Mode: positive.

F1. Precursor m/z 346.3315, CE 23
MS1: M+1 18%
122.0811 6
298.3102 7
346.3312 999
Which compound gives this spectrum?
The ion is C20H44NO3+. (p = 0.99). tR 4.6 min.
Peak formulas, by exact mass: 122.0811: C4H12NO3+; 298.3102: C19H40NO+ (loss of CH4O2); 346.3312: precursor

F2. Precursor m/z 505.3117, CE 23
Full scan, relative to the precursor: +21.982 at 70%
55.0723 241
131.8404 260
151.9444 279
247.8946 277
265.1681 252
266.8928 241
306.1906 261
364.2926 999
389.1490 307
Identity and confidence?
Best ion formula, uncertain: C25H47NO7P+. The selected precursor is its M+1 isotope peak. tR 4.6 min.

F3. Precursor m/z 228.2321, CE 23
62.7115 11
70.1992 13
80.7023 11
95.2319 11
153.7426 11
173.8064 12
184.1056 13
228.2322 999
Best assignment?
Best ion formula, uncertain: C14H30NO+. This scan alone may not settle the call. tR 4.6 min.

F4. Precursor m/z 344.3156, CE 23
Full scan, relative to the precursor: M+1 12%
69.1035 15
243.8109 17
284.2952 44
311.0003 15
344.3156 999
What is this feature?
The ion is C20H42NO3+. tR 4.6 min.

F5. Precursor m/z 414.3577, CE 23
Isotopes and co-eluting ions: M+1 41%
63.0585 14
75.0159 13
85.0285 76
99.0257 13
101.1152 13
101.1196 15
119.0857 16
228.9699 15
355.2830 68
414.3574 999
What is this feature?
Best ion formula, uncertain: C24H48NO4+. tR 4.6 min.

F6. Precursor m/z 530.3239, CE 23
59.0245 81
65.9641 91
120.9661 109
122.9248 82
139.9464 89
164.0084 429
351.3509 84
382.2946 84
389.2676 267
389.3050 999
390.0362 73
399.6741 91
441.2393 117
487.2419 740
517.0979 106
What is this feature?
Best ion formula, uncertain: C27H49NO7P+. The spectrum may be mixed. tR 4.7 min.

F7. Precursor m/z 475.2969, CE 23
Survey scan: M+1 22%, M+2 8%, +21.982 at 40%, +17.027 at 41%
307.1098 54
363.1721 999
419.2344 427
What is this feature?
Tentatively bis(2,4-ditert-butylphenyl) hydrogen phosphate, CC(C)(C)c1ccc(OP(=O)(O)Oc2ccc(C(C)(C)C)cc2C(C)(C)C)c(C(C)(C)C)c1 (C28H43O4P, [M+H]+). Class: Organic phosphoric acids and derivatives. (p = 0.53). tR 4.8 min.
Peak formulas, by exact mass: 307.1098: C16H20O4P+; 363.1721: C20H28O4P+; 419.2344: C24H36O4P+ (loss of C4H8)
Chance of each structure for C28H43O4P [M+H]+: bis(2,4-ditert-butylphenyl) hydrogen phosphate, CC(C)(C)c1ccc(OP(=O)(O)Oc2ccc(C(C)(C)C)cc2C(C)(C)C)c(C(C)(C)C)c1, p=53%; something else, p=47%

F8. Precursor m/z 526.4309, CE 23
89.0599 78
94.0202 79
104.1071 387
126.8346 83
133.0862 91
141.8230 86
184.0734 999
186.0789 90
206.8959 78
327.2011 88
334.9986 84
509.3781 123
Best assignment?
Not annotated. The spectrum may be mixed. tR 4.8 min.

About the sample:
Organism or sample type: Homo sapiens
Mass spectrometer: Thermo Orbitrap Exploris 240
Preparation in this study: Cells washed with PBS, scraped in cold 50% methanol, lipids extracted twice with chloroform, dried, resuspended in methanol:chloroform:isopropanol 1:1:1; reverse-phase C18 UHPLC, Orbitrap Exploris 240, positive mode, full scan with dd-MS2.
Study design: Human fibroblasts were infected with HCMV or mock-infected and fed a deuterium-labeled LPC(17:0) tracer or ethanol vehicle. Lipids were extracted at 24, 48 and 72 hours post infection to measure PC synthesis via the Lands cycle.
Time: 48 hours post infection
Treatment: HCMV infection (TB40/E-GFP)
Strain: HFF-hTERT fibroblasts
Material: cultured fibroblast cells
Project: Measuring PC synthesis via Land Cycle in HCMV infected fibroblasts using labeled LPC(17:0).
